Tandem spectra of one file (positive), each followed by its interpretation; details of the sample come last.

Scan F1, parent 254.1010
major (above 20% of base peak): 208.0968 [C11H14NO3+ loss of CH2O2] 136.0775 [C8H10NO+] 209.0983 182.0824 [C9H12NO3+ loss of C3H4O2] 174.1052 254.1030 [C12H16NO5+ precursor] 137.0604 [C8H9O2+] | moderate (5-20%): 177.0978 165.0553 [C9H9O3+ loss of C3H7NO2] 124.0844 149.0530 218.0864 235.0405 241.1184
[M+H]+ of C12H15NO5; a weak lead is N-Lactoyl-tyrosine (N-Lac-Tyr), CC(O)C(=O)NC(Cc1ccc(O)cc1)C(=O)O or something close to it. Class: Carboxylic acids and derivatives. Elutes at 2.0 min.
Chance of each structure for C12H15NO5 [M+H]+: N-Lactoyl-tyrosine (N-Lac-Tyr), CC(O)C(=O)NC(Cc1ccc(O)cc1)C(=O)O, p=0.21; COCC(=O)NC(Cc1ccc(O)cc1)C(=O)O, p=0.09; 3-hydroxypropionyl tyrosine, O=C(CCO)NC(Cc1ccc(O)cc1)C(=O)O, p=0.09; COC(=O)C(Cc1ccc(O)cc1)NC(=O)CO, p=0.07; other, p=0.54

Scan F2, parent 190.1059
major (above 20% of base peak): 144.1018 [C7H14NO2+ loss of CH2O2] 190.1062 [C8H16NO4+ precursor] 172.0945 | moderate (5-20%): 118.0860 [C5H12NO2+ loss of C3H4O2] | minor (below 5%): 145.1025 172.1282 144.1325 115.0767 150.0647 156.1099 171.1029 172.1947 102.0639 129.0895
The ion is C8H16NO4+. Class: Carboxylic acids and derivatives. A better scan would help confirm this. Elutes at 2.0 min.

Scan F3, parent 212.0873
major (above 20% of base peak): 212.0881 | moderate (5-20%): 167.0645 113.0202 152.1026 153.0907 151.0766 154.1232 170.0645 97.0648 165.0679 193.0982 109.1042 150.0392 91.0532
Ion formula probably C8H15NNaO4+. This ion alone may not settle the call. Elutes at 2.0 min.

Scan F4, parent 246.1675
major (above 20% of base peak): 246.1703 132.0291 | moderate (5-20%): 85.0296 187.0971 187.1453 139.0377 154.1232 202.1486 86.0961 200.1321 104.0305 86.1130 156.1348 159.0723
Ion formula probably C12H24NO4+. A better scan would help confirm this. Elutes at 2.0 min.

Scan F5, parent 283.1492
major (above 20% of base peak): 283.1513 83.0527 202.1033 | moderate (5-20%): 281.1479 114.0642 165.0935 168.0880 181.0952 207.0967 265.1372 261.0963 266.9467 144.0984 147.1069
Mass differences fit H2O to 265.1372. Elutes at 2.1 min.

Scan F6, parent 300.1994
major (above 20% of base peak): 283.1752 [C12H27O7+ loss of NH3] 284.1780 89.0611 [C4H9O2+ (piece *CCOCCO)] | moderate (5-20%): 133.0854 [C6H13O3+ (piece *CCOCCOCCO)] 137.0602 [C8H9O2+] 239.1230 283.1368 116.0766 196.9892 181.0604 183.1027 [C10H15O3+] 185.0968 198.1116 [C10H16NO3+] 200.1011
Likely Hexaethylene glycol, OCCOCCOCCOCCOCCOCCO (C12H26O7, [M+NH4]+). A better scan would help confirm this. Elutes at 2.1 min.
Chance of each structure for C12H26O7 [M+NH4]+: Hexaethylene glycol, OCCOCCOCCOCCOCCOCCO, p=0.77; other, p=0.23

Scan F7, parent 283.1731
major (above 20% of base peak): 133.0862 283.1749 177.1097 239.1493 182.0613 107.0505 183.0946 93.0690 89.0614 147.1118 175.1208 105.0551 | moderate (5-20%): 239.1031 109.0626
The ion is C12H27O7+. A better scan would help confirm this. Some main peaks are unassigned, so the spectrum may be mixed. Elutes at 2.1 min.

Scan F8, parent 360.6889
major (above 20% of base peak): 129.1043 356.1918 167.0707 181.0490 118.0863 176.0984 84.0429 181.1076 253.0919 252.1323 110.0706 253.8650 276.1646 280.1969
Small ions: 118.0863 C5H12NO2+. Elutes at 2.1 min.

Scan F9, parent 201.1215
major (above 20% of base peak): 140.1072 [C8H14NO+ loss of CH3NO2] 158.1178 [C8H16NO2+ loss of HNCO] 201.1226 [C9H17N2O3+ precursor] 183.1141 [C9H15N2O2+ loss of H2O] 123.0803 [C8H11O+ loss of CH6N2O2] 141.1082 95.0859 [C7H11+] | moderate (5-20%): 159.1217 97.1020 [C7H13+] 166.0886 165.0909 159.0975 125.0961 [C8H13O+ loss of CH4N2O2] 139.1103
C9H17N2O3+; most likely C9H16N2O3 as [M+H]+. No structure assigned. Elutes at 2.1 min.

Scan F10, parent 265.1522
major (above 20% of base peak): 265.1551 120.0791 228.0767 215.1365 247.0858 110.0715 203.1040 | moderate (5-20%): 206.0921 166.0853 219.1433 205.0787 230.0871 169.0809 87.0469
Ion formula probably C14H21N2O3+. A better scan would help confirm this. Elutes at 2.1 min.

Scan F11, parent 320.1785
major (above 20% of base peak): 146.1178 [C7H16NO2+] 320.1800 [C13H26N3O6+ precursor] 147.0764 [C5H11N2O3+] 175.0717 [C6H11N2O4+] 173.1305 [C8H17N2O2+] 234.1507 86.0976 [C5H12N+] 233.1495 [C10H21N2O4+ loss of C3H5NO2] 270.1529 147.1233 302.1717 [C13H24N3O5+ loss of H2O] 102.0564 [C4H8NO2+] | moderate (5-20%): 113.1387 188.1218
C13H26N3O6+; most likely C13H25N3O6 as [M+H]+. No structure assigned. A better scan would help confirm this. Elutes at 2.2 min.
Chance of each structure for C13H25N3O6 [M+H]+: COC(=O)C(CC(C)C)NC(=O)C(CO)NC(=O)C(N)CO (in silico), p=0.14; other, p=0.86

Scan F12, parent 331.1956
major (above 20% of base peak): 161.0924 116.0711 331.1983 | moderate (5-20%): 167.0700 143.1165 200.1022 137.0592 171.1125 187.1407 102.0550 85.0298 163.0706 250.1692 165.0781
Small ions: 116.0711 C5H10NO2+, 102.0550 C4H8NO2+, 85.0298 C4H5O2+. Elutes at 2.2 min.

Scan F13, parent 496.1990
major (above 20% of base peak): 185.0807 [C9H13O4+] | moderate (5-20%): 347.1357 [C15H23O9+] 186.0840 170.0578 299.1134 [C14H19O7+] 281.1020 153.0552 [C8H9O3+] 251.1257 [C14H19O4+] 167.0722 403.0849 119.0910 184.1172 238.0725 [C11H12NO5+] 347.0797 [C10H19O13+]
Ion formula probably C20H34NO13+. Elutes at 2.2 min.

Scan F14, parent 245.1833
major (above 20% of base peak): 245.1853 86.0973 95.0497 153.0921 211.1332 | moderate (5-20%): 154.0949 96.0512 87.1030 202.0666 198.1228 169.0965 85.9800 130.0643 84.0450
The ion is C12H25N2O3+. A better scan would help confirm this. Elutes at 2.2 min.

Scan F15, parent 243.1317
major (above 20% of base peak): 197.1295 [C10H17N2O2+ loss of CH2O2] 243.1340 [C11H19N2O4+ precursor] 86.0969 [C5H12N+] 132.1002 [C6H14NO2+] 225.1215 [C11H17N2O3+ loss of H2O] | moderate (5-20%): 198.1351 197.0937 [C9H13N2O3+ loss of C2H6O] 225.1496 179.1096 197.1654 130.0667 [C9H8N+] 227.9625 169.0515 [C8H9O4+ loss of C3H10N2] 188.0729
Ion formula probably C11H19N2O4+. Class: Carboxylic acids and derivatives. Elutes at 2.2 min.
Chance of each structure for C11H18N2O4 [M+H]+: Pyroglutamylleucine, CC(C)CC(NC(=O)C1CCC(=O)N1)C(=O)O, p=0.38; PyroglutamylIsoleucine, CCC(C)C(NC(=O)C1CCC(=O)N1)C(=O)O, p=0.05; other, p=0.57

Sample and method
Species: Homo sapiens
Acquired on: maXis
Method: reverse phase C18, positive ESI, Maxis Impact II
Material: skin swab, chest
Clinical group: healthy
Time: Week 3
Data set: Lululemon clothes study
MassIVE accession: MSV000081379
